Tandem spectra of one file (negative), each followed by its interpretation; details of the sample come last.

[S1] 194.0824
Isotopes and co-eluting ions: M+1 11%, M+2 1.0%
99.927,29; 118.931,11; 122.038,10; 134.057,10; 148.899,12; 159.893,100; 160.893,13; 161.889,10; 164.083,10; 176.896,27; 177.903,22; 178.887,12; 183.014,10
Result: Ion formula C10H12NO3-; adduct and structure open. A better scan would help confirm this. Some main peaks are unassigned, so the spectrum may be mixed. Observed at 480 s. Energy setting: 15.

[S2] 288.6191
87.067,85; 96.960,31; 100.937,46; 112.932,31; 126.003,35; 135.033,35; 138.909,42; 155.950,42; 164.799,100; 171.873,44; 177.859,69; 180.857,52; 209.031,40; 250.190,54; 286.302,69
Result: Likely multiply charged ion. This ion alone may not settle the call. The spectrum may be mixed. Observed at 483 s. Energy setting: 15.

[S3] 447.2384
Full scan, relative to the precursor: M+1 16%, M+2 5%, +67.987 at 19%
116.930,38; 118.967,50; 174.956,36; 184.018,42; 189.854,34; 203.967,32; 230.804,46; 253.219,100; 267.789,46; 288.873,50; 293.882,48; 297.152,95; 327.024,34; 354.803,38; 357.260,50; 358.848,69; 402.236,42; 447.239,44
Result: Ion formula probably C25H35O7-. A better scan would help confirm this. Some main peaks are unassigned, so the spectrum may be mixed. Observed at 492 s. Energy setting: 15.

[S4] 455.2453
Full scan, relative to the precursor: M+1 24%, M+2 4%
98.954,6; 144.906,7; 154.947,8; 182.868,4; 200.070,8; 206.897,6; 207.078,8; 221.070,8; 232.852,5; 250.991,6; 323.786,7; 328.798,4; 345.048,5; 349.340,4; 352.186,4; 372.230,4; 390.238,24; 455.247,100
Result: Ion formula C24H39O6S-; adduct and structure open. A better scan would help confirm this. Observed at 496 s. Energy setting: 15.

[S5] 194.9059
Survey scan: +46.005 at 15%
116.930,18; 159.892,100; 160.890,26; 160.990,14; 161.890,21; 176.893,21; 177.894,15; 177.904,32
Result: Likely inorganic or metal-containing ion. Observed at 501 s. Energy setting: 15.

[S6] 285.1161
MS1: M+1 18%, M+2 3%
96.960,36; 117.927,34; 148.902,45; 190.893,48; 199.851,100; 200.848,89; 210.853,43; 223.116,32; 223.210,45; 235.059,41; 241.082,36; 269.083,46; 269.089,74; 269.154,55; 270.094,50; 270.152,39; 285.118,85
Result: Ion formula C14H21O4S-; adduct and structure open. A better scan would help confirm this. Some main peaks are unassigned, so the spectrum may be mixed. Observed at 501 s. Energy setting: 15.

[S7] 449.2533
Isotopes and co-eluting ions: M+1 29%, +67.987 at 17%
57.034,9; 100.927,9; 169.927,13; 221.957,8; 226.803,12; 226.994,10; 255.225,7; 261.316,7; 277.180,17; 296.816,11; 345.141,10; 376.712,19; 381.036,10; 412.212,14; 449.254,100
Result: Ion formula probably C25H37O7-. A better scan would help confirm this. Observed at 503 s. Energy setting: 15.

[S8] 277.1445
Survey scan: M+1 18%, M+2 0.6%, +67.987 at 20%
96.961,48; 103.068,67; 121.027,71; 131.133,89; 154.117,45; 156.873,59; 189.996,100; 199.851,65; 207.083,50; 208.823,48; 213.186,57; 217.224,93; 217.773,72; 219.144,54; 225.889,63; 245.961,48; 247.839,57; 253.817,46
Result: Ion formula C16H21O4-; adduct and structure open. A better scan would help confirm this. Some main peaks are unassigned, so the spectrum may be mixed. Observed at 506 s. Energy setting: 15.

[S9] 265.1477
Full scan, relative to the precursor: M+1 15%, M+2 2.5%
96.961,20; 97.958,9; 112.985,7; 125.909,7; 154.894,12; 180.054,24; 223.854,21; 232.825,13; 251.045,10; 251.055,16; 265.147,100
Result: Ion formula probably C12H25O4S-. A better scan would help confirm this. Observed at 508 s. Energy setting: 15.

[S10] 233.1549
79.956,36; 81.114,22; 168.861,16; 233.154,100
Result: Ion formula probably C15H21O2-. A better scan would help confirm this. The spectrum may be mixed. Observed at 517 s. Energy setting: 15.

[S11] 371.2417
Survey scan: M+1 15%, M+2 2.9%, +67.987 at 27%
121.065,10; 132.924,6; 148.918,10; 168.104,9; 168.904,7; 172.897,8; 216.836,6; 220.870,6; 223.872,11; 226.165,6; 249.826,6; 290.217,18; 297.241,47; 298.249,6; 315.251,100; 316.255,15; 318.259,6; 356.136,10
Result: Ion formula C20H35O6-; adduct and structure open. A better scan would help confirm this. Some main peaks are unassigned, so the spectrum may be mixed. Observed at 526 s. Energy setting: 15.

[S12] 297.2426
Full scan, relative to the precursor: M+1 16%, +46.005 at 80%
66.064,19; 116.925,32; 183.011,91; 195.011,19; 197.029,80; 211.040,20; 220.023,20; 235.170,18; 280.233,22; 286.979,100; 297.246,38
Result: Ion formula probably C18H33O3-. Some main peaks are unassigned, so the spectrum may be mixed. Observed at 529 s. Energy setting: 15.

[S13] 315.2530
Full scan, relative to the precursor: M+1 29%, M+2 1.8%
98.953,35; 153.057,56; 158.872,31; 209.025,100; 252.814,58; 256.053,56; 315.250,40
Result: Ion formula probably C18H35O4-. This ion alone may not settle the call. Some main peaks are unassigned, so the spectrum may be mixed. Observed at 529 s. Energy setting: 15.

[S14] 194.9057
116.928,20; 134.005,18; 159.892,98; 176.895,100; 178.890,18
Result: Likely inorganic or metal-containing ion. The spectrum may be mixed. Observed at 533 s. Energy setting: 15.

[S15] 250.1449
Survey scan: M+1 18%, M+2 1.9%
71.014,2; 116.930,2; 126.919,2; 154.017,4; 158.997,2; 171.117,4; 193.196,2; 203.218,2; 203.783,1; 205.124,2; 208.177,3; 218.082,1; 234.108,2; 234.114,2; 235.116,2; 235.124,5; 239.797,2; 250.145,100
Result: Ion formula C14H20NO3-; adduct and structure open. A better scan would help confirm this. Observed at 539 s. Energy setting: 15.

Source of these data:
Instrument: Waters SYNAPT G2-S
